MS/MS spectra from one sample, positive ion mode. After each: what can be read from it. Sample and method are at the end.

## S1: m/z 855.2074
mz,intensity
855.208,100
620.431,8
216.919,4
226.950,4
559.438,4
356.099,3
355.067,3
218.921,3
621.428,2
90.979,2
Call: Reads as siloxane background ion. A better scan would help confirm this. (p = 0.93). It comes off at 10.9 min.

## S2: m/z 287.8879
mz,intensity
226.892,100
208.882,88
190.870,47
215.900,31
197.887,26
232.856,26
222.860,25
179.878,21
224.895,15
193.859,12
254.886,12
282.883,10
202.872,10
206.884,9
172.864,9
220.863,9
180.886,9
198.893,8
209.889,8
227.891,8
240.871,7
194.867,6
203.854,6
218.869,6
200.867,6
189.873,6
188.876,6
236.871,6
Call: Reads as inorganic or metal-containing ion. (p = 0.80). It comes off at 13.3 min.

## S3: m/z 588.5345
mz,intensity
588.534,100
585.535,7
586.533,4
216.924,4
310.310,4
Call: Composition C36H71NNaO3+; not identified further. Another ion of the same compound would help confirm this. It comes off at 12.1 min.

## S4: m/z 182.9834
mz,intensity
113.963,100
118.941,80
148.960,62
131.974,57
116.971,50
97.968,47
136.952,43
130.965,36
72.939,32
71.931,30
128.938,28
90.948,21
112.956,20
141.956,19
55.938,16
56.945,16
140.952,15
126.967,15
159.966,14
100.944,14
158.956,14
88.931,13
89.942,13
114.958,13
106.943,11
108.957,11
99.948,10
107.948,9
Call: Reads as inorganic or metal-containing ion. (p = 0.80). It comes off at 13.3 min.

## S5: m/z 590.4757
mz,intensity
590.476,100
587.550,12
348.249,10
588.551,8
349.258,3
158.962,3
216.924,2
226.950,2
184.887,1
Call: Best ion formula, uncertain: C34H65NNaO5+. It comes off at 11.1 min.

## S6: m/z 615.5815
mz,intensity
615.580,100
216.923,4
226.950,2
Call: Reads as inorganic or metal-containing ion. A better scan would help confirm this. (p = 0.78). It comes off at 11.8 min.

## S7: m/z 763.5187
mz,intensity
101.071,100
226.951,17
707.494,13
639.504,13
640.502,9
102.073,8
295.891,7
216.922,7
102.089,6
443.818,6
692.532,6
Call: Best ion formula, uncertain: C42H77NaO8P+. Another ion of the same compound would help confirm this. Some main peaks are unassigned, so the spectrum may be mixed. It comes off at 11.7 min.

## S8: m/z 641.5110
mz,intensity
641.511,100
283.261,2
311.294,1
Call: Ion C39H70NaO5+, likely [M+Na]+ of C39H70O5; structure open. Class: Glycerolipids. A better scan would help confirm this. (p = 0.79). It comes off at 11.9 min.
Assigned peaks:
m/z 641.511 C39H70NaO5+ (precursor)
m/z 311.294 C20H39O2+
m/z 283.261 C18H35O2+

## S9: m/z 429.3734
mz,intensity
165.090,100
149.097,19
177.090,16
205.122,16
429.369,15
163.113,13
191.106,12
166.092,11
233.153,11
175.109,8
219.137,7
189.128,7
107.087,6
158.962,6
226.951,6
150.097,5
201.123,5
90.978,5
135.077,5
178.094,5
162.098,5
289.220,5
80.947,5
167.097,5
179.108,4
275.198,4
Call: Composition C29H49O2+; not identified further. A better scan would help confirm this. (p = 0.94). It comes off at 10.6 min.
Assigned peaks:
m/z 429.369 C29H49O2+ (precursor)
m/z 275.198 C18H27O2+
m/z 233.153 C15H21O2+
m/z 219.137 C14H19O2+
m/z 205.122 C13H17O2+
m/z 191.106 C12H15O2+
m/z 189.128 C13H17O+
m/z 177.090 C11H13O2+
m/z 165.090 C10H13O2+
Possible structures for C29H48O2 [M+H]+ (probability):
0.30 C=C(C)CCCC(C)CCCC(C)CCCC1(C)CCc2c(C)c(O)c(C)c(C)c2O1
0.03 C=C(C)C(CCC(C)CCCC(C)C)CCC1(C)CCc2c(C)c(O)c(C)c(C)c2O1
0.67 something else

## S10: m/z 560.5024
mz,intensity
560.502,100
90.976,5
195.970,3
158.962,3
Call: Best ion formula, uncertain: C36H66NO3+. A better scan would help confirm this. It comes off at 11.3 min.

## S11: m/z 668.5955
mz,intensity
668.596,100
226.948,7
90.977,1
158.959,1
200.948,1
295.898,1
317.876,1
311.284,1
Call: Composition C42H79NNaO3+; not identified further. Another ion of the same compound would help confirm this. It comes off at 13.1 min.

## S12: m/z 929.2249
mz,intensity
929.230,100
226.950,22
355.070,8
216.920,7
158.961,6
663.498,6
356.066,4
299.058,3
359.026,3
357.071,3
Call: Reads as siloxane background ion. A better scan would help confirm this. (p = 0.93). It comes off at 11.4 min.

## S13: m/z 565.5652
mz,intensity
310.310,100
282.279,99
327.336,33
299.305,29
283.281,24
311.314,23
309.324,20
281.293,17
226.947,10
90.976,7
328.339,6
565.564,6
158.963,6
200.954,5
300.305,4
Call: Tentatively N-[2-(hexadecanoylamino)ethyl]octadecanamide, CCCCCCCCCCCCCCCCCC(=O)NCCNC(=O)CCCCCCCCCCCCCCC or a related isomer (C36H72N2O2, [M+H]+). Class: Fatty Acyls. (p = 0.55). It comes off at 13.1 min.
Assigned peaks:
m/z 565.564 C36H73N2O2+ (precursor)
m/z 327.336 C20H43N2O+
m/z 310.310 C20H40NO+
m/z 309.324 C20H41N2+
m/z 299.305 C18H39N2O+
m/z 282.279 C18H36NO+
m/z 281.293 C18H37N2+
Possible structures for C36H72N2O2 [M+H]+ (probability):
0.55 N-[2-(hexadecanoylamino)ethyl]octadecanamide, CCCCCCCCCCCCCCCCCC(=O)NCCNC(=O)CCCCCCCCCCCCCCC
0.45 something else

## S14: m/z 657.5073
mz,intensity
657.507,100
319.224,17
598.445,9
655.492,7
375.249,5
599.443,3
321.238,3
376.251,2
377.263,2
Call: Ion C39H70NaO6+, likely [M+Na]+ of C39H70O6; structure open. (p = 0.92). It comes off at 11.0 min.
Assigned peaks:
m/z 657.507 C39H70NaO6+ (precursor)
m/z 377.263 C21H38NaO4+

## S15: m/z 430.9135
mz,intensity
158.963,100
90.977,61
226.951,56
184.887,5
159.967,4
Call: Reads as inorganic or metal-containing ion. (p = 0.80). It comes off at 13.2 min.

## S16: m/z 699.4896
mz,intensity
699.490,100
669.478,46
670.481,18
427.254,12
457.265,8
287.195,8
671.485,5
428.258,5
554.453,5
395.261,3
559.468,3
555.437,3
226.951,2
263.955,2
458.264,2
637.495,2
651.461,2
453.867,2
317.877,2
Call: Best ion formula, uncertain: C39H72O8P+. A better scan would help confirm this. It comes off at 10.8 min.

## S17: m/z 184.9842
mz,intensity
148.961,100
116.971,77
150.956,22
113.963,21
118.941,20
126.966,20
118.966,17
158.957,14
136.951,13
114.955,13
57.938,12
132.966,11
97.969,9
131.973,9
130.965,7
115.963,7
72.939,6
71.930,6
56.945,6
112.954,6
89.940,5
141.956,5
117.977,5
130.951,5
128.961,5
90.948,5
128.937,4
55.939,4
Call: Reads as inorganic or metal-containing ion. (p = 0.80). It comes off at 13.2 min.

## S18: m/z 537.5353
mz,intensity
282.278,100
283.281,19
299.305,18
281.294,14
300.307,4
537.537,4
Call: Tentatively N-[2-(hexadecanoylamino)ethyl]hexadecanamide, CCCCCCCCCCCCCCCC(=O)NCCNC(=O)CCCCCCCCCCCCCCC or a related isomer (C34H68N2O2, [M+H]+). Class: Fatty Acyls. (p = 0.68). It comes off at 12.0 min.
Assigned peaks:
m/z 537.537 C34H69N2O2+ (precursor)
m/z 299.305 C18H39N2O+
m/z 282.278 C18H36NO+
m/z 281.294 C18H37N2+
Possible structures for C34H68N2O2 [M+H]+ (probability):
0.68 N-[2-(hexadecanoylamino)ethyl]hexadecanamide, CCCCCCCCCCCCCCCC(=O)NCCNC(=O)CCCCCCCCCCCCCCC
0.32 something else

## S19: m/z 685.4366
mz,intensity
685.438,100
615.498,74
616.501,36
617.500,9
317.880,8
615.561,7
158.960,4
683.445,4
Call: Composition C42H63NaO4P+; not identified further. Another ion of the same compound would help confirm this. Some main peaks are unassigned, so the spectrum may be mixed. It comes off at 11.8 min.

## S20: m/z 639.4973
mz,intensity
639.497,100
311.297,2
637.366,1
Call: Best ion formula, uncertain: C41H67O5+. A better scan would help confirm this. It comes off at 11.4 min.

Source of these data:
Source given for the study: food metagenome
Mass spectrometer: maXis
Material: food and beverage
Method: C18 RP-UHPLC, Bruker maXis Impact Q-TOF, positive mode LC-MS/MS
Extract: ethanol
Title: Global Foodomics dataset 3500
Accession: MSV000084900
